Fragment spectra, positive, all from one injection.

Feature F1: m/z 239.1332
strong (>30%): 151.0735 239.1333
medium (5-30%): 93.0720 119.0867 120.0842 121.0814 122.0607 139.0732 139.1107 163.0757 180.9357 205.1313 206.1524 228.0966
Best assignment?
No confident match or formula. Eluted at 170 s.

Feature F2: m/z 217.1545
strong (>30%): 113.0965 [C7H13O+] 139.1115 [C9H15O+ loss of CH6N2O2] 157.1230 [C9H17O2+ loss of CH4N2O] 217.1553 [precursor]
medium (5-30%): 87.0554 [C3H7N2O+] 95.0838 [C7H11+] 96.0900 97.0634 [C6H9O+] 113.0614 [C6H9O2+] 121.0992 140.1138 156.1346 174.1491 [C9H20NO2+ loss of HNCO] 183.1012
Best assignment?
Tentative composition C10H21N2O3+. Eluted at 170 s.

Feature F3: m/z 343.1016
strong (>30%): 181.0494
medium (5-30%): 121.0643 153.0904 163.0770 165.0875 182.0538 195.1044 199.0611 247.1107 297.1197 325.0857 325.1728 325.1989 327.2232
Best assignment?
Tentative composition C15H19O9+. A better scan would help confirm this. Eluted at 177 s.

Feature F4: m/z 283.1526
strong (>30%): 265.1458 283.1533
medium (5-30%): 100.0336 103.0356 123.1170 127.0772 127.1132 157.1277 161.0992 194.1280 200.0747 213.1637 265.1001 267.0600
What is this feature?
Tentative composition C15H23O5+. A better scan would help confirm this. Much of the strong signal is not assigned to this ion. Eluted at 158 s.

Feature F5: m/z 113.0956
strong (>30%): 95.0854 [C7H11+ loss of H2O] 113.0953 [precursor]
medium (5-30%): 95.0146 96.0883
Which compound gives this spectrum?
Likely formula C7H12O ([M+H]+, ion C7H13O+). Eluted at 162 s.
Chance of each structure for C7H12O [M+H]+: 0.16 2-methylcyclohexanone, CC1CCCCC1=O; 0.06 5-Methyl-5-hexen-2-one, C=C(C)CCC(C)=O; 0.04 2,2-dimethyl-5-methylideneoxolane, C=C1CCC(C)(C)O1; 0.74 not listed

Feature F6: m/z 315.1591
strong (>30%): 211.0751 [C14H11O2+] 279.1394 [C19H19O2+ loss of 2 H2O] 297.1480 [C19H21O3+ loss of H2O]
medium (5-30%): 149.0607 [C9H9O2+] 212.0801 225.0926 [C15H13O2+ loss of C4H10O2] 237.0921 [C16H13O2+ loss of C3H10O2] 241.0829 253.1235 [C17H17O2+ loss of C2H6O2] 280.1413 295.1356 298.1502 315.1633
weak (<5%): 242.0877
Identity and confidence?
[M+H]+ of C19H22O4; a weak lead is Oc1ccc2cc1Oc1ccc(cc1)CCC(O)CC(O)CC2 or something close to it. Eluted at 165 s.
Chance of each structure for C19H22O4 [M+H]+: 0.32 Oc1ccc2cc1Oc1ccc(cc1)CCC(O)CC(O)CC2; 0.04 Oc1ccc2cc1Oc1ccc(cc1)CCCCC(O)C(O)C2 (in silico); 0.04 Oc1ccc2cc1Oc1ccc(cc1)C(O)CCCC(O)CC2; 0.03 Oc1ccc2cc1Oc1ccc(cc1)C(O)CC(O)CCCC2; 0.57 not listed

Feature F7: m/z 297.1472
strong (>30%): 211.0763 [C14H11O2+ loss of C5H10O] 225.0925 [C15H13O2+ loss of C4H8O] 237.0929 [C16H13O2+ loss of C3H8O] 279.1384 [C19H19O2+ loss of H2O] 280.1413
medium (5-30%): 193.1262 199.0762 [C13H11O2+ loss of C6H10O] 217.1248 [C14H17O2+ loss of C5H4O] 219.0806 [C16H11O+ loss of C3H10O2] 241.0858 [C15H13O3+ loss of C4H8] 253.1260 261.1229 277.1382 295.1569
Identity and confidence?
Tentative composition C19H21O3+. Eluted at 165 s.

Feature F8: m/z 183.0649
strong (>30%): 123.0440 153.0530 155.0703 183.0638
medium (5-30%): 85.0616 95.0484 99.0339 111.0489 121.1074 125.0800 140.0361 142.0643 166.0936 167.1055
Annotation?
Likely formula C9H10O4 ([M+H]+, ion C9H11O4+). Eluted at 160 s.

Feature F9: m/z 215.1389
strong (>30%): 215.1390 [precursor]
medium (5-30%): 95.0847 [C7H11+] 154.1233 [C9H16NO+ loss of CH3NO2] 155.1068 [C9H15O2+ loss of CH4N2O]
weak (<5%): 95.0459 99.0440 [C5H7O2+] 109.1028 [C8H13+] 127.1098 141.0552 [C7H9O3+ loss of C3H10N2] 157.1156 172.1344 [C9H18NO2+ loss of HNCO] 197.1203 197.1394 199.0969
What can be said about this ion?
Tentative composition C10H19N2O3+. Eluted at 153 s.
Chance of each structure for C10H18N2O3 [M+H]+: 0.24 Dethiobiotin, CC1NC(=O)NC1CCCCCC(=O)O; 0.05 6-(2-oxo-1,3-diazinan-4-yl)hexanoic acid, O=C(O)CCCCCC1CCNC(=O)N1; 0.71 not listed

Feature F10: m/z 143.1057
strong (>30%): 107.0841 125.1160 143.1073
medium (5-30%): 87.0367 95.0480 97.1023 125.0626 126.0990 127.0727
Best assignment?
Likely formula C8H14O2 ([M+H]+, ion C8H15O2+). Eluted at 166 s.

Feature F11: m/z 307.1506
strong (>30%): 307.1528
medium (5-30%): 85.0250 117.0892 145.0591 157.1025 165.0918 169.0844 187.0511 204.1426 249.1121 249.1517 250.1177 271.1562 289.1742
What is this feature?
Tentative composition C15H24NaO5+. Another ion of the same compound would help confirm this. Eluted at 173 s.

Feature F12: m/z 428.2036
strong (>30%): 184.0731 [C5H15NO4P+] 428.2035 [precursor]
medium (5-30%): 86.0888 104.1068 [C5H14NO+] 113.0625 127.0436 151.1121 [C10H15O+] 186.0837 211.1332 [C12H19O3+] 225.1140 [C12H17O4+] 240.1258 265.1489 409.2336 426.1796
What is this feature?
A weak lead: LPC 9:1;O2, C17H34NO9P, [M+H]+. A better scan would help confirm this. Eluted at 157 s.

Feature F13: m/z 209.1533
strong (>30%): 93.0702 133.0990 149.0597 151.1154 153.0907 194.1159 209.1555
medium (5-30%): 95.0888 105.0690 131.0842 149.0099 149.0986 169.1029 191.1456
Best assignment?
Tentative composition C13H21O2+. Eluted at 157 s.

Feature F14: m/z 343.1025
strong (>30%): 181.0508 [C9H9O4+]
medium (5-30%): 133.1056 142.0287 145.0498 [C6H9O4+] 145.1002 [C11H13+] 147.1126 163.0740 [C10H11O2+] 165.0911 [C10H13O2+] 173.0124 177.0907 [C11H13O2+] 182.0542 186.0750 190.0926 225.1499
Annotation?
Tentative composition C15H19O9+. A better scan would help confirm this. Eluted at 176 s.

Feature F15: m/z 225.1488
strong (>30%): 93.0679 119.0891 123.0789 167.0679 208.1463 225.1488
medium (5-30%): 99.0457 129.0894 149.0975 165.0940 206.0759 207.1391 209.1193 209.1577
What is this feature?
Tentative composition C13H21O3+. Eluted at 151 s.

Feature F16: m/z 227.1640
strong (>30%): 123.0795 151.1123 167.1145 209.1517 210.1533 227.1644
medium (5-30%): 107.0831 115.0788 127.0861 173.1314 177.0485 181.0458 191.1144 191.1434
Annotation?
Tentative composition C13H23O3+. Much of the strong signal is not assigned to this ion. Eluted at 170 s.

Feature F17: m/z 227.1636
strong (>30%): 127.0749 [C7H11O2+] 127.1107 [C8H15O+] 135.0793 167.1166 209.1519 [C13H21O2+ loss of H2O] 227.1634 [precursor]
medium (5-30%): 109.0686 109.1009 [C8H13+] 119.0825 123.0794 [C8H11O+] 191.1442 [C13H19O+ loss of 2 H2O] 209.1179 210.1551 211.0999
Identity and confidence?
Tentative composition C13H23O3+. Eluted at 168 s.

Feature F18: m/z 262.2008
strong (>30%): 227.1652 [C13H23O3+ loss of H2O + NH3]
medium (5-30%): 91.0574 109.1018 [C8H13+] 123.0840 127.1139 162.0540 167.1426 [C11H19O+ loss of C2H9NO3] 169.1221 [C10H17O2+ loss of C3H11NO2] 173.1281 187.0820 209.1553 [C13H21O2+ loss of 2 H2O + NH3] 227.1274 228.1656 246.1380
Which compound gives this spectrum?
Tentative composition C13H28NO4+. Eluted at 177 s.

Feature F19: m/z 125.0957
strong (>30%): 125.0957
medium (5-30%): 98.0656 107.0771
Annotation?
Tentative composition C8H13O+. A better scan would help confirm this. Eluted at 165 s.

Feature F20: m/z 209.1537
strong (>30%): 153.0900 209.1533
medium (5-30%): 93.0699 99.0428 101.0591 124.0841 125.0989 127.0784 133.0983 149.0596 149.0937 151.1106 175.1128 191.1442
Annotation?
Ion formula C13H21O2+; adduct and structure open. Eluted at 161 s.

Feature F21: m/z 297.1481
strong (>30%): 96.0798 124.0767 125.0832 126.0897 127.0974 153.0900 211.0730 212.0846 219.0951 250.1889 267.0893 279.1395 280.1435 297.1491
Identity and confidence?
Ion formula C19H21O3+; adduct and structure open. A better scan would help confirm this. Eluted at 166 s.

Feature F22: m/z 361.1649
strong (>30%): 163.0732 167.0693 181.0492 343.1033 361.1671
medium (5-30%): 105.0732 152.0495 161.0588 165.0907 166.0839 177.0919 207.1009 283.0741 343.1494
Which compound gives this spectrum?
Tentative composition C20H25O6+. Eluted at 176 s.

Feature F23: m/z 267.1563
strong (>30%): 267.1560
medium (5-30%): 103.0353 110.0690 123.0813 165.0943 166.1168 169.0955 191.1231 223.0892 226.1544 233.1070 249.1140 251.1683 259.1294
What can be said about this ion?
Tentative composition C15H23O4+. A better scan would help confirm this. Much of the strong signal is not assigned to this ion. Eluted at 155 s.

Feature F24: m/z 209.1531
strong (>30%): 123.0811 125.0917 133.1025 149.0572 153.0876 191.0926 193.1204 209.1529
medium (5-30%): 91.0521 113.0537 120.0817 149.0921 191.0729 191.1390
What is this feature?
Not annotated. Eluted at 160 s.

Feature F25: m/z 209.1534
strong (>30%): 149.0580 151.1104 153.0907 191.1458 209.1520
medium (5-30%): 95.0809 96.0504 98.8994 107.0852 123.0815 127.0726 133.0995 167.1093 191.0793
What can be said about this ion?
Ion formula C13H21O2+; adduct and structure open. Eluted at 163 s.

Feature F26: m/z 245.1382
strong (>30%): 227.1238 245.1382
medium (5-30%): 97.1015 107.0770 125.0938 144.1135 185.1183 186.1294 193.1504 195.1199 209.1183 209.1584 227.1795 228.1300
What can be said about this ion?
Tentative composition C12H21O5+. A better scan would help confirm this. Eluted at 176 s.

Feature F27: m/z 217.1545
strong (>30%): 139.1113 [C9H15O+ loss of CH6N2O2] 157.1230 [C9H17O2+ loss of CH4N2O] 217.1542 [precursor]
medium (5-30%): 87.0530 95.0849 [C7H11+] 97.0669 113.0982 121.1002 [C9H13+ loss of CH8N2O3] 140.1130 156.1392 [C9H18NO+ loss of CH3NO2] 158.1281 174.1493 [C9H20NO2+ loss of HNCO] 189.0929 199.1441 [C10H19N2O2+ loss of H2O]
Annotation?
Tentative composition C10H21N2O3+. Eluted at 168 s.

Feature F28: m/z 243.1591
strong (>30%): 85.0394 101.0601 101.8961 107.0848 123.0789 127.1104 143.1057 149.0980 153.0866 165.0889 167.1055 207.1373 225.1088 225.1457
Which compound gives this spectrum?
Tentative composition C13H23O4+. Eluted at 150 s.

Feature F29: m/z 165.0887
strong (>30%): 165.0885 [precursor]
medium (5-30%): 97.0268 [C3H6NaO2+ loss of C5H8] 106.1043 107.0451 [C5H8NaO+ loss of C3H6O] 120.0885 121.0616 [C6H10NaO+ loss of C2H4O] 123.0792 [C6H12NaO+ loss of C2H2O] 138.1001 147.0761 149.0632
What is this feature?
[M+Na]+ of C8H14O2; a weak lead is gamma-Octanolactone, CCCCC1CCC(=O)O1 or something close to it. A better scan would help confirm this. Eluted at 153 s.
Chance of each structure for C8H14O2 [M+Na]+: 0.35 gamma-Octanolactone, CCCCC1CCC(=O)O1; 0.03 3,5,6-trimethyloxan-2-one, CC1CC(C)C(C)OC1=O; 0.62 not listed

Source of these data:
Organism or sample type: Homo sapiens
Acquired on: maXis
Sample metadata: method: reverse phase C18, positive ESI, Maxis Impact II; clinical group: healthy; time: Week 12; material: skin swab, lower back
Study: Lululemon clothes study
Keywords: clothes, beauty
Repository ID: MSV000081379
